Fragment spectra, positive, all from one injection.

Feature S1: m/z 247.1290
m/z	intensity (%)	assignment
86.097	100	C5H12N+ (C5H7NO5 lost)
116.071	87	C5H10NO2+ (C5H9NO3 lost)
201.124	78	C9H17N2O3+ (CH2O2 lost)
132.102	66	C6H14NO2+ (C4H5NO3 lost)
104.053	61
88.039	46	C3H6NO2+ (C7H13NO3 lost)
141.103	36	C7H13N2O+ (C3H6O4 lost)
166.086	32	C9H12NO2+ (CH7NO3 lost)
212.092	30	C10H14NO4+ (H2O + NH3 lost)
56.050	26	C3H6N+ (C7H13NO5 lost)
187.108	18	C8H15N2O3+ (C2H4O2 lost)
184.043	16
230.048	15
247.129	15	C10H19N2O5+ (precursor)
70.065	14	C4H8N+ (C6H11NO5 lost)
156.102	13	C8H14NO2+ (C2H5NO3 lost)
69.070	13	C5H9+ (C5H10N2O5 lost)
183.113	12	C9H15N2O2+ (CH2O2 + H2O lost)
229.118	10	C10H17N2O4+ (H2O lost)
98.024	9	C4H4NO2+ (C6H15NO3 lost)
202.127	9
72.081	8	C4H10N+ (C6H9NO5 lost)
110.024	8	C5H4NO2+ (C5H15NO3 lost)
87.100	6
61.011	6
199.108	6	C9H15N2O3+ (CH4O2 lost)
184.097	6	C9H14NO3+ (CH5NO2 lost)
117.074	6
Result: Tentatively Asp-Ile, CCC(C)C(NC(=O)C(N)CC(=O)O)C(=O)O or a related isomer (C10H18N2O5, [M+H]+). RT = 0.6 min.
Candidates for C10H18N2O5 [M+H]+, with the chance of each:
- Asp-Ile, CCC(C)C(NC(=O)C(N)CC(=O)O)C(=O)O (0.63)
- aspartylleucine, CC(C)CC(NC(=O)C(N)CC(=O)O)C(=O)O (0.11)
- something else (0.26)

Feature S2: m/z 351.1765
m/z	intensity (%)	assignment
86.097	100	C5H12N+
120.081	95	C8H10N+
231.134	89	C10H19N2O4+ (C4H8O4 lost)
132.102	75	C6H14NO2+
136.076	64	C8H10NO+
143.118	60	C7H15N2O+
191.118	59	C11H15N2O+ (C3H12O7 lost)
267.134	57	C13H19N2O4+ (CH8O4 lost)
189.124	53	C8H17N2O3+ (C6H10O5 lost)
185.129	52	C9H17N2O2+ (C5H10O6 lost)
249.160	25
221.129	19	C12H17N2O2+ (C2H10O6 lost)
70.065	17	C4H8N+
72.045	17	C3H6NO+
239.103	16	C11H15N2O4+ (C3H12O4 lost)
85.028	14	C4H5O2+
315.155	13	C14H23N2O6+ (2 H2O lost)
167.118	12	C9H15N2O+ (C5H12O7 lost)
232.138	12
297.145	12	C14H21N2O5+ (3 H2O lost)
116.071	11	C5H10NO2+
84.081	9	C5H10N+
213.124	9	C10H17N2O3+ (C4H10O5 lost)
268.137	8
332.113	7
254.111	7
186.132	7
97.028	7	C5H5O2+
Result: Tentative composition C14H27N2O8+. RT = 0.8 min

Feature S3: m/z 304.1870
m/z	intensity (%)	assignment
159.113	100	C7H15N2O2+ (C6H11NO3 lost)
187.108	24	C8H15N2O3+ (C5H11NO2 lost)
72.081	23	C4H10N+
86.097	9	C5H12N+
160.116	9
87.055	8	C3H7N2O+
114.092	8	C6H12NO+ (C7H14N2O4 lost)
118.086	4	C5H12NO2+ (C8H14N2O3 lost)
60.045	4	C2H6NO+
Result: Tentatively Ser-Val-Val, CC(C)C(NC(=O)C(NC(=O)C(N)CO)C(C)C)C(=O)O or a related isomer (C13H25N3O5, [M+H]+). RT = 0.8 min.
Candidates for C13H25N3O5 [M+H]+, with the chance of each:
- Ser-Val-Val, CC(C)C(NC(=O)C(NC(=O)C(N)CO)C(C)C)C(=O)O (0.66)
- something else (0.34)

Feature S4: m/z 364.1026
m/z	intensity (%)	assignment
146.060	100	C9H8NO+
309.181	99
217.071	73	C9H13O6+ (C8H5NO2 lost)
111.044	71	C6H7O2+
148.040	64	C8H6NO2+
172.040	57	C10H6NO2+ (C7H12O6 lost)
86.097	55	C5H12N+
164.107	49	C10H14NO+ (C7H4O7 lost)
200.129	49
267.134	39
120.081	35	C8H10N+
171.065	34	C8H11O4+ (C9H7NO4 lost)
310.185	28
69.034	27	C4H5O+
116.071	26	C5H10NO2+
129.055	25	C6H9O3+
83.049	24	C5H7O+
311.160	24
191.118	19
166.123	18
95.049	17	C6H7O+
96.044	17	C5H6NO+
153.055	17	C8H9O3+
221.129	16
346.092	15	C17H16NO7+ (H2O lost)
139.039	14	C7H7O3+
72.081	14	C4H10N+
147.064	14
Result: Tentative composition C17H18NO8+. RT = 0.8 min

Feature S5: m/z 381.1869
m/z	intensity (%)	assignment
146.060	100	C9H8NO+
219.134	98	C9H19N2O4+ (C6H10O5 lost)
132.102	82	C6H14NO2+
197.129	73	C10H17N2O2+ (C5H12O7 lost)
243.134	65	C11H19N2O4+ (C4H10O5 lost)
173.129	64	C8H17N2O2+
188.071	64	C11H10NO2+ (C4H19NO7 lost)
102.055	64	C4H8NO2+
86.097	62	C5H12N+
261.145	53	C11H21N2O5+ (C4H8O4 lost)
172.039	42	C10H6NO2+
297.144	28	C14H21N2O5+ (CH8O4 lost)
85.029	28	C4H5O2+
60.045	27	C2H6NO+
201.124	24	C9H17N2O3+ (C6H12O6 lost)
132.081	21	C9H10N+
136.076	18	C8H10NO+
229.097	18
84.044	17	C4H6NO+
120.081	16	C8H10N+
217.071	16	C9H13O6+ (C6H16N2O3 lost)
290.103	15
97.029	15	C5H5O2+
74.060	14	C3H8NO+
346.093	13
70.065	13	C4H8N+
215.139	13	C10H19N2O3+ (C5H10O6 lost)
130.065	13	C9H8N+
Result: Ion C15H29N2O9+, likely [M+H]+ of C15H28N2O9; structure open. RT = 0.9 min

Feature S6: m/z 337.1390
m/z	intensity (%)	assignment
120.081	100	C8H10N+
188.071	77	C11H10NO2+ (C5H11NO4 lost)
191.118	59	C11H15N2O+ (C5H6O5 lost)
229.097	51	C13H13N2O2+ (C3H8O4 lost)
146.060	34	C9H8NO+ (C7H13NO5 lost)
302.103	25	C16H16NO5+ (H2O + NH3 lost)
132.081	21	C9H10N+
129.102	20	C6H13N2O+
156.081	19	C11H10N+ (C5H11NO6 lost)
301.118	17	C16H17N2O4+ (2 H2O lost)
144.081	16	C10H10N+ (C6H11NO6 lost)
188.056	16	C7H10NO5+ (C9H11NO lost)
116.071	16	C5H10NO2+
319.129	16	C16H19N2O5+ (H2O lost)
130.066	13	C9H8N+
249.123	12	C13H17N2O3+ (C3H4O3 lost)
202.087	11	C12H12NO2+ (C4H9NO4 lost)
72.081	11	C4H10N+
136.076	10	C8H10NO+
219.113	10	C12H15N2O2+ (C4H6O4 lost)
142.050	10	C6H8NO3+ (C10H13NO3 lost)
168.081	10	C12H10N+ (C4H11NO6 lost)
70.065	10	C4H8N+
189.074	9
235.108	9	C12H15N2O3+ (C4H6O3 lost)
271.108	9	C15H15N2O3+ (CH6O3 lost)
86.097	9	C5H12N+
228.102	8	C14H14NO2+ (C2H7NO4 lost)
Result: Ion C16H21N2O6+, likely [M+H]+ of C16H20N2O6; structure open. A better scan would help confirm this. RT = 1.0 min.
Candidates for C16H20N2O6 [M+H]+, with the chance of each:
- NC(Cc1cn(C2OC(CO)C(O)C2O)c2ccccc12)C(=O)O (in silico) (0.11)
- NC(Cc1cn(C2OCC(O)C(O)C2O)c2ccccc12)C(=O)O (0.05)
- NC(Cc1c(C2OCC(O)C(O)C2O)[nH]c2ccccc12)C(=O)O (0.04)
- something else (0.80)

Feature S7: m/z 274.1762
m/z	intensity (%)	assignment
258.076	100
72.081	85	C4H10N+
115.087	84	C5H11N2O+ (C7H13NO3 lost)
86.097	61	C5H12N+ (C7H12N2O4 lost)
143.082	44	C6H11N2O2+ (C6H13NO2 lost)
129.102	42	C6H13N2O+ (C6H11NO3 lost)
132.102	37	C6H14NO2+ (C6H10N2O2 lost)
157.097	21	C7H13N2O2+ (C5H11NO2 lost)
116.071	20	C5H10NO2+ (C7H14N2O2 lost)
157.134	19	C8H17N2O+ (C4H7NO3 lost)
203.139	18	C9H19N2O3+ (C3H5NO lost)
118.086	16	C5H12NO2+ (C7H12N2O2 lost)
175.108	12	C7H15N2O3+ (C5H9NO lost)
84.081	12	C5H10N+ (C7H14N2O4 lost)
217.073	11
130.050	11	C5H8NO3+ (C7H16N2O lost)
70.065	10	C4H8N+
153.055	9
144.102	9	C7H14NO2+ (C5H10N2O2 lost)
120.081	8	C8H10N+ (C4H14N2O4 lost)
230.082	8
98.060	6	C5H8NO+ (C7H16N2O3 lost)
230.139	6	C11H20NO4+ (CH4N2 lost)
135.044	6	C8H7O2+ (C4H17N3O2 lost)
176.056	6
84.045	6	C4H6NO+ (C8H18N2O3 lost)
229.155	5	C11H21N2O3+ (CH3NO lost)
193.123	5
Result: Ion C12H24N3O4+, likely [M+H]+ of C12H23N3O4; structure open. RT = 1.0 min

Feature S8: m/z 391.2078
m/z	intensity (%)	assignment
307.165	100	C16H23N2O4+ (CH8O4 lost)
230.139	88	C11H20NO4+ (C6H11NO4 lost)
355.186	81	C17H27N2O6+ (2 H2O lost)
149.023	78	C8H5O3+
309.181	52	C16H25N2O4+ (CH6O4 lost)
116.071	42	C5H10NO2+
86.096	36	C5H12N+
164.107	33	C10H14NO+
229.155	24	C11H21N2O3+ (C6H10O5 lost)
308.169	20
212.128	18	C11H18NO3+ (C6H13NO5 lost)
356.190	18
373.197	16	C17H29N2O7+ (H2O lost)
132.102	13	C6H14NO2+
71.086	12	C5H11+
196.097	10	C10H14NO3+ (C7H17NO5 lost)
194.118	10	C11H16NO2+ (C6H15NO6 lost)
357.203	9
210.113	9	C11H16NO3+ (C6H15NO5 lost)
391.207	9	C17H31N2O8+ (precursor)
72.081	9	C4H10N+
150.091	8	C9H12NO+
242.102	8	C11H16NO5+ (C6H15NO3 lost)
337.176	8	C17H25N2O5+ (3 H2O lost)
84.044	8	C4H6NO+
70.065	8	C4H8N+
194.082	8	C10H12NO3+ (C7H19NO5 lost)
57.070	7	C4H9+
Result: Tentative composition C17H31N2O8+. The call may need more than this one scan. RT = 1.1 min

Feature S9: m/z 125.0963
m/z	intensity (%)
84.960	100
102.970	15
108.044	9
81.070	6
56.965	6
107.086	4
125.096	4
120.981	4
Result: Ion C8H13O+, likely [M+H]+ of C8H12O; structure open. Some main peaks are unassigned, so the spectrum may be mixed. RT = 1.1 min

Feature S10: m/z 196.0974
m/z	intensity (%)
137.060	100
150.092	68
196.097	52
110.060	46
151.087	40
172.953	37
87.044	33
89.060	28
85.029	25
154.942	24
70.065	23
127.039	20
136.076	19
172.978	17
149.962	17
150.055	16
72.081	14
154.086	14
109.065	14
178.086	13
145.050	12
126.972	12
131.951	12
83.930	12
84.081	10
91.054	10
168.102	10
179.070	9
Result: Mass differences fit C2H2O to 154.086, CH2O2 to 150.092, C2H6O to 150.055, C2H4O2 to 136.076. Tentative formulas, best first: C10H14NO3+ (72% of fragment height). Top candidate: [M+H]+ of C10H13NO3. If C10H14NO3+: fragment formulas: 179.070 C10H11O3+, 178.086 C10H12NO2+, 168.102 C9H14NO2+, 154.086 C8H12NO2+, 150.092 C9H12NO+, 150.055 C8H8NO2+, 137.060 C8H9O2+, 136.076 C8H10NO+, 127.039 C6H7O3+, 110.060 C6H8NO+, 109.065 C7H9O+, 91.054 C7H7+, 89.060 C4H9O2+, 87.044 C4H7O2+, 85.029 C4H5O2+, 84.081 C5H10N+, 72.081 C4H10N+, 70.065 C4H8N+. RT = 1.1 min

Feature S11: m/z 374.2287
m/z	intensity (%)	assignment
86.097	100	C5H12N+
199.181	41	C11H23N2O+ (C6H9NO5 lost)
227.175	10	C12H23N2O2+ (C5H9NO4 lost)
148.061	6	C5H10NO4+
87.100	6
261.145	6	C11H21N2O5+ (C6H11NO lost)
217.082	6	C8H13N2O5+ (C9H19NO lost)
132.102	5	C6H14NO2+
130.050	4	C5H8NO3+
189.124	4	C8H17N2O3+ (C9H15NO3 lost)
102.055	4	C4H8NO2+
Result: Ion C17H32N3O6+, likely [M+H]+ of C17H31N3O6; structure open. RT = 1.2 min.
Candidates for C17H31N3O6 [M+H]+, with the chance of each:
- Leu-Leu-Glu, CC(C)CC(N)C(=O)NC(CC(C)C)C(=O)NC(CCC(=O)O)C(=O)O (0.11)
- Ile-Leu-Glu, CCC(C)C(N)C(=O)NC(CC(C)C)C(=O)NC(CCC(=O)O)C(=O)O (0.06)
- Ile-Ile-Glu, CCC(C)C(N)C(=O)NC(C(=O)NC(CCC(=O)O)C(=O)O)C(C)CC (0.04)
- something else (0.79)

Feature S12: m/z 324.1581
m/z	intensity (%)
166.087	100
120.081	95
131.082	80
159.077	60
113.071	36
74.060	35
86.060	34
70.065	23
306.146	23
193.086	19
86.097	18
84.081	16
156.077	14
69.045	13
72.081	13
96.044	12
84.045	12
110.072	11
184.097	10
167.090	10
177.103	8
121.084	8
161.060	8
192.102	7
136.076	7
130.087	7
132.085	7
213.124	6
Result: Tentative formulas, best first: C12H26N3O5S+ (95% of fragment height). Top candidate: [M+H]+ of C12H25N3O5S. If C12H26N3O5S+: main product ions: 213.124 C10H17N2O3+, 193.086 C11H13O3+, 192.102 C11H14NO2+, 184.097 C9H14NO3+, 177.103 C10H13N2O+, 166.087 C9H12NO2+, 161.060 C10H9O2+, 159.077 C6H11N2O3+, 156.077 C6H10N3O2+, 136.076 C8H10NO+, 131.082 C5H11N2O2+, 130.087 C6H12NO2+, 120.081 C8H10N+, 113.071 C5H9N2O+, 110.072 C5H8N3+, 96.044 C5H6NO+, 86.097 C5H12N+, 86.060 C4H8NO+, 84.081 C5H10N+, 84.045 C4H6NO+, 74.060 C3H8NO+, 72.081 C4H10N+, 70.065 C4H8N+, 69.045 C3H5N2+. RT = 1.2 min

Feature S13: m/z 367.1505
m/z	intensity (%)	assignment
230.081	100	C13H12NO3+ (C4H11NO4 lost)
188.071	88	C11H10NO2+ (C6H13NO5 lost)
247.108	71	C13H15N2O3+ (C4H8O4 lost)
144.081	70	C10H10N+
120.081	70	C8H10N+
229.097	67	C13H13N2O2+ (C4H10O5 lost)
166.087	60	C9H12NO2+
156.081	49	C11H10N+
157.061	48	C6H9N2O3+
86.097	46	C5H12N+
367.149	43	C17H23N2O7+ (precursor)
159.113	41	C7H15N2O2+
202.087	41	C12H12NO2+ (C5H11NO5 lost)
276.123	36	C15H18NO4+ (C2H5NO3 lost)
203.067	32	C7H11N2O5+ (C10H12O2 lost)
258.113	31	C15H16NO3+ (C2H7NO4 lost)
332.113	30	C17H18NO6+ (H2O + NH3 lost)
72.081	29	C4H10N+
184.076	28	C12H10NO+ (C5H13NO6 lost)
205.098	27	C11H13N2O2+ (C6H10O5 lost)
170.060	25	C11H8NO+ (C6H15NO6 lost)
175.072	25	C6H11N2O4+ (C11H12O3 lost)
110.071	24
70.066	24	C4H8N+
136.076	24	C8H10NO+
350.122	23
146.060	18	C9H8NO+
142.050	17	C6H8NO3+
Result: [M+H]+ of C17H22N2O7; best candidate, uncertain: Tryptophan 2-C-mannoside, NC(Cc1c(C2OC(CO)C(O)C(O)C2O)[nH]c2ccccc12)C(=O)O. RT = 1.2 min.
Candidates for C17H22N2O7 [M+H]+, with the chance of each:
- Tryptophan 2-C-mannoside, NC(Cc1c(C2OC(CO)C(O)C(O)C2O)[nH]c2ccccc12)C(=O)O (0.52)
- 1-beta-D-Glucopyranosyl-L-tryptophan, NC(Cc1cn(C2OC(CO)C(O)C(O)C2O)c2ccccc12)C(=O)O (0.12)
- O=C(O)C1Cc2c([nH]c3ccccc23)C(C(O)C(O)C(O)C(O)CO)N1 (0.07)
- NC(Cc1c[nH]c2ccccc12)C(=O)OC1C(O)OC(CO)C(O)C1O (0.03)
- something else (0.26)

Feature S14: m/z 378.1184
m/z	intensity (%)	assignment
378.118	100	C18H20NO8+ (precursor)
120.081	15	C8H10N+
219.149	8
360.108	8	C18H18NO7+ (H2O lost)
72.081	7	C4H10N+
86.097	6	C5H12N+
217.137	6
180.066	4	C9H10NO3+ (C9H10O5 lost)
116.071	3	C5H10NO2+
70.065	3	C4H8N+
247.144	2
288.087	2	C15H14NO5+ (C3H6O3 lost)
361.111	2
152.071	2	C8H10NO2+
170.060	2	C11H8NO+
84.081	2	C5H10N+
56.050	1	C3H6N+
319.106	1
74.060	1	C3H8NO+
128.071	1	C6H10NO2+
325.140	1
172.116	1
130.050	1	C5H8NO3+
129.103	1
256.097	1	C15H14NO3+ (C3H6O5 lost)
180.102	1	C10H14NO2+ (C8H6O6 lost)
102.055	1	C4H8NO2+
130.065	1	C9H8N+
Result: Tentative composition C18H20NO8+. RT = 1.2 min

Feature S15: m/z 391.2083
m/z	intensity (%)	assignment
149.024	100	C8H5O3+
307.165	97	C16H23N2O4+ (CH8O4 lost)
355.186	88	C17H27N2O6+ (2 H2O lost)
230.139	82	C11H20NO4+ (C6H11NO4 lost)
116.071	40	C5H10NO2+
86.097	40	C5H12N+
164.107	30	C10H14NO+
229.155	24	C11H21N2O3+ (C6H10O5 lost)
309.181	23	C16H25N2O4+ (CH6O4 lost)
308.169	22
356.190	22
132.102	21	C6H14NO2+
84.044	19	C4H6NO+
373.197	18	C17H29N2O7+ (H2O lost)
212.128	15	C11H18NO3+ (C6H13NO5 lost)
71.086	13	C5H11+
210.113	10	C11H16NO3+ (C6H15NO5 lost)
194.082	10	C10H12NO3+ (C7H19NO5 lost)
70.065	10	C4H8N+
167.034	10	C8H7O4+
391.208	9	C17H31N2O8+ (precursor)
57.070	9	C4H9+
231.142	9
129.102	9	C6H13N2O+
150.027	9
242.102	8	C11H16NO5+ (C6H15NO3 lost)
150.092	8	C9H12NO+
72.081	8	C4H10N+
Result: Tentative composition C17H31N2O8+. The call may need more than this one scan. RT = 1.2 min

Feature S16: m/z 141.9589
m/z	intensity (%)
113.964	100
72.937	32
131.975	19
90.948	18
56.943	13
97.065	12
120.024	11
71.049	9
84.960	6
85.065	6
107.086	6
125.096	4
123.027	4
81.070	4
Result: Likely inorganic or metal-containing ion. RT = 1.3 min

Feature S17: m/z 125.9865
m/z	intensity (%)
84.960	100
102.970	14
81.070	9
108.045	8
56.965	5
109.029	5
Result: Likely calcium adduct ion: CaC3H4NO2+. RT = 1.3 min

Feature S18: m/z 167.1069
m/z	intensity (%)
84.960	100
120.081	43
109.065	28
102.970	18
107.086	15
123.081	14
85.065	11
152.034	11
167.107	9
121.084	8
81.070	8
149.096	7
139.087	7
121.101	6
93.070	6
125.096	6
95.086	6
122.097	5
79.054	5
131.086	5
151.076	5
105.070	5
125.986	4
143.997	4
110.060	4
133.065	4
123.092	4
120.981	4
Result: Mass differences fit C2H4O2 to 107.086. By mass alone: 149.096 C10H13O+, 139.087 C7H11N2O+, 125.096 C8H13O+, 123.081 C8H11O+, 122.097 C8H12N+, 121.101 C9H13+, 120.081 C8H10N+, 109.065 C7H9O+, 107.086 C8H11+, 95.086 C7H11+, 93.070 C7H9+, 85.065 C5H9O+, 81.070 C6H9+, 79.054 C6H7+. RT = 1.3 min

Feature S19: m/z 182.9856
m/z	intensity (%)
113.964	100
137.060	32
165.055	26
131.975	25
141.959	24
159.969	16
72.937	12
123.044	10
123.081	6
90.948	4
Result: Likely inorganic or metal-containing ion. RT = 1.4 min
